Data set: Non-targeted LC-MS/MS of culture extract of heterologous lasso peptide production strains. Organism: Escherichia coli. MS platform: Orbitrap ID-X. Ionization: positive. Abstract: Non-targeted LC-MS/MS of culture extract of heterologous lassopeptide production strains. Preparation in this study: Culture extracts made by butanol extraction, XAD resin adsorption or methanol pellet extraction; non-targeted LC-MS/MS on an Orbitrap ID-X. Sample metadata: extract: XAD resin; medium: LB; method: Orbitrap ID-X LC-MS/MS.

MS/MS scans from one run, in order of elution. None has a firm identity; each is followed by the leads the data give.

{"spectrum_id": 1, "pepmass": 725.4214, "retention_time_s": 366, "precursor_charge": "1+", "mass": [84.0457, 169.1364, 170.1398, 197.1319, 198.1351, 212.1068, 229.1591, 230.1181, 231.1211, 296.2029, 297.2060, 298.1823, 331.1683, 395.2738, 396.2766, 397.2534, 398.2553, 431.2419, 497.3259, 609.3555, 627.3672, 708.4250], "RelativeIntensity": [15, 100, 32, 86, 40, 16, 15, 48, 15, 72, 64, 19, 19, 17, 29, 15, 22, 18, 24, 15, 16, 58], "ann": ["", "", "", "C15H17+", "", "C14H14NO+", "C16H21O+", "C14H16NO2+", "", "C9H26N7O4+", "C17H29O4+", "C8H24N7O5+", "", "", "C23H34N5O+", "", "", "", "", "C24H49N8O10+ (loss of C9H8)", "", ""]}
ID: Ion C33H57N8O10+, likely [M+H]+ of C33H56N8O10; structure open. A better scan would help confirm this.

{"spectrum_id": 2, "pepmass": 1096.6405, "retention_time_s": 367, "precursor_charge": "1+", "mass": [120.0806, 169.1335, 197.1284, 212.1031, 217.1337, 245.1285, 279.1708, 296.1974, 360.1919, 376.2237, 381.2141, 395.2660, 408.2253, 409.2093, 473.2756, 507.2922, 508.2764, 525.3029, 572.3445, 606.3615, 624.3710, 1096.6393], "RelativeIntensity": [5, 14, 12, 4, 7, 6, 5, 15, 4, 10, 3, 5, 3, 6, 100, 5, 4, 6, 5, 13, 18, 15], "ann": ["C8H10N+", "C9H17N2O+", "C10H17N2O2+", "", "C13H17N2O+", "C14H17N2O2+", "C15H23N2O3+", "C15H26N3O3+", "", "", "", "", "", "", "", "", "", "", "", "", "", "C54H86N11O13+ precursor"]}
ID: Tentative composition C54H86N11O13+.

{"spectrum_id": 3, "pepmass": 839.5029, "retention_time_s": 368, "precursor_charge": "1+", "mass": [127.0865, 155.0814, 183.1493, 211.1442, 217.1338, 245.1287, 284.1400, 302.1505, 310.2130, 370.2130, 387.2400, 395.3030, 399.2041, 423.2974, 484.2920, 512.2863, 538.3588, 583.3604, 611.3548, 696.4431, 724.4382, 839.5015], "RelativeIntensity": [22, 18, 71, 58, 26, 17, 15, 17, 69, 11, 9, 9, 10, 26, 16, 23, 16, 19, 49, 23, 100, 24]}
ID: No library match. No confident formula. Small ions: 155.0814 C7H11N2O2+, 127.0865 C6H11N2O+.

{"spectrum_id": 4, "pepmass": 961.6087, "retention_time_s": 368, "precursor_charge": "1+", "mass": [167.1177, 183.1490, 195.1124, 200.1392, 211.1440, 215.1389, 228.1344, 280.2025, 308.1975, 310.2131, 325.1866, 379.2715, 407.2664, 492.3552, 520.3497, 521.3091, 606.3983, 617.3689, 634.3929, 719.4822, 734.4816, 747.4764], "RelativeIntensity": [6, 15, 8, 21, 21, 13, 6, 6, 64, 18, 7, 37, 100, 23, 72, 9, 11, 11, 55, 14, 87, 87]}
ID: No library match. No confident formula. Small ions: 167.1177 C9H15N2O+.

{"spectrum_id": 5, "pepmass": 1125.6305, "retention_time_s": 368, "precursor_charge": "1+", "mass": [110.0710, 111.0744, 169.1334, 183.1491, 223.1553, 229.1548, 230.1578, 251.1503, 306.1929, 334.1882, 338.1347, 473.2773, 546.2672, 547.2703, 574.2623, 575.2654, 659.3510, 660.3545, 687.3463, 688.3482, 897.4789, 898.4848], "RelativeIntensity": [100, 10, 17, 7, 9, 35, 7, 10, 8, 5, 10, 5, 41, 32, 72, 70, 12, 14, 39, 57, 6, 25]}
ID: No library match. No confident formula. Small ions: 169.1334 C9H17N2O+, 110.0710 C5H8N3+.

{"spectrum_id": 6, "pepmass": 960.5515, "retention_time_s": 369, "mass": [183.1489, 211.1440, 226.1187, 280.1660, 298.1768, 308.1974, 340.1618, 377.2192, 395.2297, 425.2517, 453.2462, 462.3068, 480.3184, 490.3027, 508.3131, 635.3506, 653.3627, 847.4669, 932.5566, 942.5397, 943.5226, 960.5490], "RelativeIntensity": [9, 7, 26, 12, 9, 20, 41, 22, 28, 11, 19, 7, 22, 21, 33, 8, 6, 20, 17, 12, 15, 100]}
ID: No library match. No confident formula. Neutral losses: NH3 to 943.5226, H2O to 942.5397, CO to 932.5566.

{"spectrum_id": 7, "pepmass": 924.5581, "retention_time_s": 369, "precursor_charge": "1+", "mass": [120.0807, 127.0865, 155.0814, 169.1336, 197.1286, 217.1337, 226.1552, 245.1288, 254.1501, 279.1708, 308.1975, 325.2238, 342.1812, 353.2182, 360.1918, 376.2238, 407.2661, 424.2928, 452.2869, 473.2755, 572.3445, 924.5508], "RelativeIntensity": [5, 5, 6, 8, 3, 8, 4, 6, 9, 6, 4, 11, 2, 10, 5, 11, 3, 7, 12, 100, 5, 6], "ann": ["C8H10N+", "C6H11N2O+", "C7H11N2O2+", "C9H17N2O+", "", "C13H17N2O+", "", "C14H17N2O2+", "C12H20N3O3+", "C15H23N2O3+", "C16H26N3O3+", "C16H29N4O3+", "", "", "", "", "", "", "", "", "", "C47H74N9O10+ precursor"]}
ID: Tentative composition C47H74N9O10+.

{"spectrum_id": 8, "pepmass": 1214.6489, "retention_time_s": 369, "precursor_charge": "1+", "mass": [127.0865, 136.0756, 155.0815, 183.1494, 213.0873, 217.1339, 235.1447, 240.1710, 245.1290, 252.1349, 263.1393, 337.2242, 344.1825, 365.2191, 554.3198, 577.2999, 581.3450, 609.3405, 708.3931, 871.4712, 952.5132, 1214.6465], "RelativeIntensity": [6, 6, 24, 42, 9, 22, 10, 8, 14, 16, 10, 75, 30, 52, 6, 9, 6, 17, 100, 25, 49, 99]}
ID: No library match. No confident formula. Small ions: 155.0815 C7H11N2O2+, 136.0756 C8H10NO+, 127.0865 C6H11N2O+.

{"spectrum_id": 9, "pepmass": 937.4817, "retention_time_s": 370, "precursor_charge": "1+", "mass": [120.0806, 127.0865, 136.0756, 155.0814, 183.1492, 211.1442, 217.1338, 233.1287, 240.1708, 245.1288, 252.1345, 261.1235, 268.1659, 337.2237, 365.2185, 376.2238, 390.1822, 433.2452, 530.2967, 677.3644, 772.4005, 937.4788], "RelativeIntensity": [14, 13, 15, 29, 47, 17, 10, 20, 9, 8, 11, 12, 8, 45, 31, 21, 9, 10, 90, 14, 6, 100], "ann": ["C8H10N+", "C6H11N2O+", "C8H10NO+", "C7H11N2O2+", "C10H19N2O+", "C11H19N2O2+", "C13H17N2O+", "C13H17N2O2+", "C12H22N3O2+", "C14H17N2O2+", "C12H18N3O3+", "C14H17N2O3+", "C13H22N3O3+", "", "", "", "", "", "", "", "", "C48H66N8NaO10+ precursor"]}
ID: Tentative composition C48H66N8NaO10+. Another ion of the same compound would help confirm this.

{"spectrum_id": 10, "pepmass": 473.2761, "retention_time_s": 371, "precursor_charge": "1+", "mass": [70.0651, 91.0542, 98.0600, 118.0652, 120.0808, 126.0549, 167.1181, 174.1279, 195.1130, 215.1179, 215.1394, 217.1339, 231.1495, 243.1131, 245.1288, 259.1443, 263.1394, 279.1710, 342.1811, 360.1920, 376.2234, 473.2754], "RelativeIntensity": [100, 8, 13, 13, 26, 8, 4, 33, 4, 29, 87, 36, 70, 6, 18, 60, 5, 14, 5, 40, 15, 28], "ann": ["C4H8N+", "C7H7+", "C5H8NO+", "C8H8N+", "C8H10N+", "C6H8NO2+", "C9H15N2O+", "C12H16N+", "C10H15N2O2+", "C13H15N2O+", "C10H19N2O3+", "C13H17N2O+", "C14H19N2O+", "C14H15N2O2+", "C14H17N2O2+", "C15H19N2O2+", "C14H19N2O3+", "C15H23N2O3+ (loss of C10H14N2O2)", "C19H24N3O3+ (loss of C6H13NO2)", "C19H26N3O4+ (loss of C6H11NO)", "C20H30N3O4+ (loss of C5H7NO)", "C25H37N4O5+ precursor"]}
ID: Tentative composition C25H37N4O5+.

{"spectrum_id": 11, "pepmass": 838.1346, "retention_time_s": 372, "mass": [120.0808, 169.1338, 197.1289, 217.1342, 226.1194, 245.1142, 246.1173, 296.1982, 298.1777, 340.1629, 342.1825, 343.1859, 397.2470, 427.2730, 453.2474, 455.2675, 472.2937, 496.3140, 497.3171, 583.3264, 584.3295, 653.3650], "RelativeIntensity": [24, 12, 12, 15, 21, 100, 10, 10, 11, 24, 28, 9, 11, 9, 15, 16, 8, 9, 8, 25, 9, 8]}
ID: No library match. No confident formula. Small ions: 169.1338 C9H17N2O+, 120.0808 C8H10N+.

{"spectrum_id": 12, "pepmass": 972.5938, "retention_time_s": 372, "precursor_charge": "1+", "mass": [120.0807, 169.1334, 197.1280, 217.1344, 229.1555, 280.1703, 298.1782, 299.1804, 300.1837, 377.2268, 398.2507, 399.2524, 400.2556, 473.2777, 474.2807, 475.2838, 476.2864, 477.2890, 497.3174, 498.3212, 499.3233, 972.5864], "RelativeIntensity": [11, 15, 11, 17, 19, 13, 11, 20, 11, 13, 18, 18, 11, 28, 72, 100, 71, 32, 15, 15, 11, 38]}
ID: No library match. No confident formula. Small ions: 169.1334 C9H17N2O+, 120.0807 C8H10N+.

{"spectrum_id": 13, "pepmass": 1002.5659, "retention_time_s": 372, "precursor_charge": "1+", "mass": [127.0866, 136.0757, 155.0815, 183.1494, 211.1444, 217.1339, 229.1551, 235.1446, 245.1290, 252.1348, 263.1395, 268.1663, 337.2241, 342.2394, 365.2191, 383.2303, 399.2621, 496.3133, 643.3803, 724.4387, 740.4338, 1002.5622], "RelativeIntensity": [7, 6, 15, 27, 12, 20, 7, 9, 10, 7, 7, 6, 27, 14, 20, 7, 6, 100, 5, 8, 33, 31], "ann": ["C6H11N2O+", "C8H10NO+", "C7H11N2O2+", "C10H19N2O+", "C11H19N2O2+", "C13H17N2O+", "C11H21N2O3+", "C13H19N2O2+", "C14H17N2O2+", "C12H18N3O3+", "C14H19N2O3+", "C13H22N3O3+", "C17H29N4O3+", "", "", "", "C20H31N8O+", "", "", "", "", "C52H76N9O11+ precursor"]}
ID: Ion C52H76N9O11+, likely [M+H]+ of C52H75N9O11; structure open.

{"spectrum_id": 14, "pepmass": 790.4142, "retention_time_s": 373, "precursor_charge": "1+", "mass": [120.0806, 127.0864, 136.0755, 155.0813, 183.1491, 217.1337, 227.1026, 229.1548, 233.1286, 245.1285, 261.1234, 270.1453, 286.1766, 337.2238, 344.1816, 365.2186, 383.2297, 390.1823, 408.1931, 530.2971, 562.2659, 790.4123], "RelativeIntensity": [19, 14, 16, 19, 11, 16, 6, 100, 23, 10, 19, 5, 31, 9, 8, 6, 89, 8, 9, 16, 5, 52], "ann": ["C8H10N+", "C6H11N2O+", "C8H10NO+", "C7H11N2O2+", "C10H19N2O+", "C13H17N2O+", "C10H15N2O4+", "C11H21N2O3+", "C13H17N2O2+", "C14H17N2O2+", "C14H17N2O3+", "", "", "C17H29N4O3+", "", "C18H29N4O4+", "C18H31N4O5+", "C23H24N3O3+", "", "C27H40N5O6+", "C30H36N5O6+", "C41H56N7O9+ precursor"]}
ID: Likely CCC(C)C(NC(=O)C1CCCN1C(=O)CNC(=O)C1CCCN1C(=O)C(Cc1ccccc1)NC(=O)C1CCCN1C(=O)C(N)Cc1ccc(O)cc1)C(=O)O or a close isomer (C41H55N7O9, [M+H]+).
Chance of each structure for C41H55N7O9 [M+H]+: CCC(C)C(NC(=O)C1CCCN1C(=O)CNC(=O)C1CCCN1C(=O)C(Cc1ccccc1)NC(=O)C1CCCN1C(=O)C(N)Cc1ccc(O)cc1)C(=O)O (71%); other (29%)

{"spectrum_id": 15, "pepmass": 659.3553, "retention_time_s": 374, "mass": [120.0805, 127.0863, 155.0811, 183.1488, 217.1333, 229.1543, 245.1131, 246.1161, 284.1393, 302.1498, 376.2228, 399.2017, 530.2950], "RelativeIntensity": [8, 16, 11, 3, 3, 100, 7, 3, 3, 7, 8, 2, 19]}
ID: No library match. No confident formula. Small ions: 127.0863 C6H11N2O+, 120.0805 C8H10N+.

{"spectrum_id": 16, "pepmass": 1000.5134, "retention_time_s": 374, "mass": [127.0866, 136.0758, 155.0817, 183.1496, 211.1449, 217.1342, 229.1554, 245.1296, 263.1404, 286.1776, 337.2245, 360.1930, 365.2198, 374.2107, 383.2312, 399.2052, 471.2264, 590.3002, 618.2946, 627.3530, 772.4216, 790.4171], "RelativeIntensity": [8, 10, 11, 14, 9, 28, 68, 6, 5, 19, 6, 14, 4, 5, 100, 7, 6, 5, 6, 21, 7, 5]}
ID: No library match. No confident formula. Small ions: 155.0817 C7H11N2O2+, 136.0758 C8H10NO+, 127.0866 C6H11N2O+.

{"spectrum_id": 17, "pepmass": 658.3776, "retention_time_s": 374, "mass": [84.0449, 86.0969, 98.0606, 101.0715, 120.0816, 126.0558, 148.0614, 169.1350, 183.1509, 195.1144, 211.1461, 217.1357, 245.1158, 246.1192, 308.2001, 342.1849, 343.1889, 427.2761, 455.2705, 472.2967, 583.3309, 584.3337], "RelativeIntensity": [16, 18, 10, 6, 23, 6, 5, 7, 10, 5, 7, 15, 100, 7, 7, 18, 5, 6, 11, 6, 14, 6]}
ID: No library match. No confident formula. Small ions: 101.0715 C4H9N2O+, 98.0606 C5H8NO+, 86.0969 C5H12N+, 84.0449 C4H6NO+.

{"spectrum_id": 18, "pepmass": 1009.6108, "retention_time_s": 375, "precursor_charge": "1+", "mass": [101.0707, 120.0806, 183.1492, 211.1439, 217.1337, 226.1188, 245.1289, 279.1712, 321.1933, 325.1876, 339.2034, 342.1813, 360.1923, 376.2243, 410.2776, 424.2568, 438.2723, 473.2765, 509.3450, 537.3402, 572.3453, 1009.6057], "RelativeIntensity": [6, 5, 4, 3, 9, 21, 8, 6, 4, 21, 10, 3, 6, 11, 7, 11, 18, 100, 10, 25, 4, 36], "ann": ["C4H9N2O+", "C8H10N+", "", "", "C13H17N2O+", "C10H16N3O3+", "C14H17N2O2+", "C15H23N2O3+", "", "", "", "", "", "", "", "", "", "", "", "", "", "C51H81N10O11+ precursor"]}
ID: Tentative composition C51H81N10O11+. Another ion of the same compound would help confirm this.

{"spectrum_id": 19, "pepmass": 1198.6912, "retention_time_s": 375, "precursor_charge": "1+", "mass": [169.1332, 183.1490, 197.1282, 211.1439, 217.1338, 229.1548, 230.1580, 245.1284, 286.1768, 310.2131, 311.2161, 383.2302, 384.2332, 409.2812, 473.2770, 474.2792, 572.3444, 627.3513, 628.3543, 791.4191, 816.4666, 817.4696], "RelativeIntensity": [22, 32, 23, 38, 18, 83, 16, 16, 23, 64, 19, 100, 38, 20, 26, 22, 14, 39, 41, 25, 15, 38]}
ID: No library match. No confident formula.

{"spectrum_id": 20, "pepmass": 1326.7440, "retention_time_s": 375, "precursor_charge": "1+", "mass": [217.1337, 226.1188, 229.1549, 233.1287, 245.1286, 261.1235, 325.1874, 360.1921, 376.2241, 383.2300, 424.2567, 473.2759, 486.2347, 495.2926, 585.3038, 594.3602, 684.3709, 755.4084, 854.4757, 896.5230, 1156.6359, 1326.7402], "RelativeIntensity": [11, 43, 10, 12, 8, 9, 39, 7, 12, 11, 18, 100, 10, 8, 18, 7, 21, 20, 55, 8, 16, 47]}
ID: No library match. No confident formula.

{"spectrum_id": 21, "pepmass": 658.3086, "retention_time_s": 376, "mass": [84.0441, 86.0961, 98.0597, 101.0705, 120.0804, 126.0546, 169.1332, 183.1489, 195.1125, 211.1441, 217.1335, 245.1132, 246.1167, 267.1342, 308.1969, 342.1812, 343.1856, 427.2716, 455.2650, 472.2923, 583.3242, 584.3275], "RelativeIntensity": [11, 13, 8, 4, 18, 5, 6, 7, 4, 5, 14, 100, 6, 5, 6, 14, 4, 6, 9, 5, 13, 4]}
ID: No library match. No confident formula. Small ions: 120.0804 C8H10N+, 86.0961 C5H12N+, 84.0441 C4H6NO+.

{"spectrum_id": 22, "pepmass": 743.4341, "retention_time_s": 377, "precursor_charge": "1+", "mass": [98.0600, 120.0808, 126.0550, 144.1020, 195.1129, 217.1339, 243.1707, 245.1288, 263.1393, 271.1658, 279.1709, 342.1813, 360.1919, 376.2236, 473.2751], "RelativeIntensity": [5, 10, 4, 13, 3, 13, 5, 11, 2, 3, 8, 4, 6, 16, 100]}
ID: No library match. Ranked ion formulas (unconfirmed): C37H63N2O13+, score 0.16. Small ions: 144.1020 C7H14NO2+, 120.0808 C8H10N+.
